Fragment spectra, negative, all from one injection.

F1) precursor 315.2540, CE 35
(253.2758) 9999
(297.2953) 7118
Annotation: Ion formula probably C18H35O4-. Some main peaks are unassigned, so the spectrum may be mixed. Elutes at 101.8 min.

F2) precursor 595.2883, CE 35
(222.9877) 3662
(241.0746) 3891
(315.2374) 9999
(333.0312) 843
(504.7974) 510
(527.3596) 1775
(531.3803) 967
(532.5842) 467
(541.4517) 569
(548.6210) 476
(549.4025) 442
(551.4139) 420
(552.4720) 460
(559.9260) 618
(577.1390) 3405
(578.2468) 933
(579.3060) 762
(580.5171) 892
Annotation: Ion formula probably C27H48O12P-. This scan alone may not settle the call. Some main peaks are unassigned, so the spectrum may be mixed. Elutes at 98.2 min.

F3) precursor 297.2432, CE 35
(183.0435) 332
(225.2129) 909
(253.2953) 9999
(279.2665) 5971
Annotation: Ion formula probably C18H33O3-. Some main peaks are unassigned, so the spectrum may be mixed. Elutes at 99.0 min.

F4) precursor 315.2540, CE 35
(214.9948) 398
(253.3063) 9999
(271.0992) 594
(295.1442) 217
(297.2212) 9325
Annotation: Ion formula probably C18H35O4-. Some main peaks are unassigned, so the spectrum may be mixed. Elutes at 98.1 min.

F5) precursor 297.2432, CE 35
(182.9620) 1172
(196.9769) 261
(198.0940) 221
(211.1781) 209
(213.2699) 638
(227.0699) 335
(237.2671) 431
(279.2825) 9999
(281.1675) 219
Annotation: Ion formula probably C18H33O3-. Some main peaks are unassigned, so the spectrum may be mixed. Elutes at 98.4 min.

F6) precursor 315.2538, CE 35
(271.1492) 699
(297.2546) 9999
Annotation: Ion formula probably C18H35O4-. This scan alone may not settle the call. Some main peaks are unassigned, so the spectrum may be mixed. Elutes at 99.4 min.

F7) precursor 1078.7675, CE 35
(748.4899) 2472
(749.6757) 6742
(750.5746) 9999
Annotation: Ion formula probably C61H109NO12P-. Elutes at 98.5 min.

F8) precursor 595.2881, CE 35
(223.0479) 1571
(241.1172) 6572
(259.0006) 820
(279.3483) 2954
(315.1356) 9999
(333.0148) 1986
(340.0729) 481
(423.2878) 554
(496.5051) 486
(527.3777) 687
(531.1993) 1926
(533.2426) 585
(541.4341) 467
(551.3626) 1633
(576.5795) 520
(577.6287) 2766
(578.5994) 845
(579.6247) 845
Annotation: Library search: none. Candidate ion formulas, none certain: C29H43N2O11- (score 0.10, explains 36%). Elutes at 99.5 min.

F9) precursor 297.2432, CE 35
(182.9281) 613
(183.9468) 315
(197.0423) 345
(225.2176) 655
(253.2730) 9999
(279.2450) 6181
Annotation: Ion formula probably C18H33O3-. This scan alone may not settle the call. Some main peaks are unassigned, so the spectrum may be mixed. Elutes at 98.0 min.

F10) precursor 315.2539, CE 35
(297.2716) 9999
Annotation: Ion formula probably C18H35O4-. Some main peaks are unassigned, so the spectrum may be mixed. Elutes at 101.3 min.

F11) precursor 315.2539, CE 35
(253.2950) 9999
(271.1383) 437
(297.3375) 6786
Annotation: Ion formula probably C18H35O4-. Some main peaks are unassigned, so the spectrum may be mixed. Elutes at 99.9 min.

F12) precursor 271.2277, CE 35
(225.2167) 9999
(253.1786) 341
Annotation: Composition C16H31O3-; not identified further. This scan alone may not settle the call. Some main peaks are unassigned, so the spectrum may be mixed. Elutes at 100.5 min.

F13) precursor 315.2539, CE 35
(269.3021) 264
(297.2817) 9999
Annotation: Ion formula probably C18H35O4-. Some main peaks are unassigned, so the spectrum may be mixed. Elutes at 99.0 min.

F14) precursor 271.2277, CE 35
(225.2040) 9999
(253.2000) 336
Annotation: Ion formula probably C16H31O3-. This scan alone may not settle the call. Some main peaks are unassigned, so the spectrum may be mixed. Elutes at 100.6 min.

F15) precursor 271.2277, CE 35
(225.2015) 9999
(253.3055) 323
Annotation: Ion formula probably C16H31O3-. This scan alone may not settle the call. Some main peaks are unassigned, so the spectrum may be mixed. Elutes at 100.5 min.

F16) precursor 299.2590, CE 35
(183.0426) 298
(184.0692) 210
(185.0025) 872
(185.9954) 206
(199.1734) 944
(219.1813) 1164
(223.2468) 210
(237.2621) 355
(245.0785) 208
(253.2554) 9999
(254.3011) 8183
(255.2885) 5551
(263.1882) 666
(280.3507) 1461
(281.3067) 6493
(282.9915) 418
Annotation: Ion formula probably C18H35O3-. Some main peaks are unassigned, so the spectrum may be mixed. Elutes at 101.9 min.

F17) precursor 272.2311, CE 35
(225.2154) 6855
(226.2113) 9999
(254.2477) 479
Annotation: Ion formula probably C16H31O3-. What was isolated is the M+1 isotope of that ion. Elutes at 100.6 min.

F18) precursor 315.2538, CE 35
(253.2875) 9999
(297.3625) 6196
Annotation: Ion formula probably C18H35O4-. Some main peaks are unassigned, so the spectrum may be mixed. Elutes at 101.8 min.

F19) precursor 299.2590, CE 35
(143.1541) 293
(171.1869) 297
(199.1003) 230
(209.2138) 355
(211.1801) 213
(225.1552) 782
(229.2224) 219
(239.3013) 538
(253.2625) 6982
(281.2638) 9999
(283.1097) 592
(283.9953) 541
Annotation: Ion formula probably C18H35O3-. Some main peaks are unassigned, so the spectrum may be mixed. Elutes at 98.8 min.

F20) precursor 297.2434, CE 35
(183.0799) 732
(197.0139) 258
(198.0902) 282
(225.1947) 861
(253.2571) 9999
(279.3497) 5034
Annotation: Composition C18H33O3-; not identified further. Elutes at 99.9 min.

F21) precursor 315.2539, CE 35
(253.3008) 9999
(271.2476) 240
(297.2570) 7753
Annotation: Ion formula probably C18H35O4-. Some main peaks are unassigned, so the spectrum may be mixed. Elutes at 100.8 min.

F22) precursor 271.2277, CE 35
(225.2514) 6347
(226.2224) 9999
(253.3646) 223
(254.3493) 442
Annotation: Ion formula probably C16H31O3-. This scan alone may not settle the call. Some main peaks are unassigned, so the spectrum may be mixed. Elutes at 100.6 min.

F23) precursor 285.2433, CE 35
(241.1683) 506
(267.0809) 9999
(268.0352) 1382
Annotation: Ion formula probably C17H33O3-. Some main peaks are unassigned, so the spectrum may be mixed. Elutes at 99.4 min.

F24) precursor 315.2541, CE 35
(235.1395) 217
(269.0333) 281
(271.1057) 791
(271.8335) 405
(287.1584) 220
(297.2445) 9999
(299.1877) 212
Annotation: Ion C18H35O4-, likely [M-H]- of C18H36O4; structure open. (p = 0.89). Elutes at 98.5 min.
Structure candidates for C18H36O4 [M-H]-, most likely first: 9,10-Dihydroxystearic acid, CCCCCCCCC(O)C(O)CCCCCCCC(=O)O, p=0.27; 9,18-dihydroxyoctadecanoic acid, O=C(O)CCCCCCCC(O)CCCCCCCCCO, p=0.10; 10,18-dihydroxyoctadecanoic acid, O=C(O)CCCCCCCCC(O)CCCCCCCCO, p=0.09; 12,18-dihydroxyoctadecanoate, O=C(O)CCCCCCCCCCC(O)CCCCCCO, p=0.07; other, p=0.47
Peak formulas, by exact mass: 297.2445 = C18H33O3- loss of H2O

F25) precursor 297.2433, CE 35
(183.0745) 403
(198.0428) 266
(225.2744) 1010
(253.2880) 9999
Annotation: Ion formula probably C18H33O3-. Some main peaks are unassigned, so the spectrum may be mixed. Elutes at 99.4 min.

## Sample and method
Listed for the study as a whole: Petroselinum crispum, blank sample
MS platform: LTQ-FT (Thermo Fisher Scientific)
Sample: cultivar: Paramount; treatment: cultivation shelf grown, 15N labeled; organism: Petroselinum crispum; tissue: root
Project: LC-MS analysis of parsley
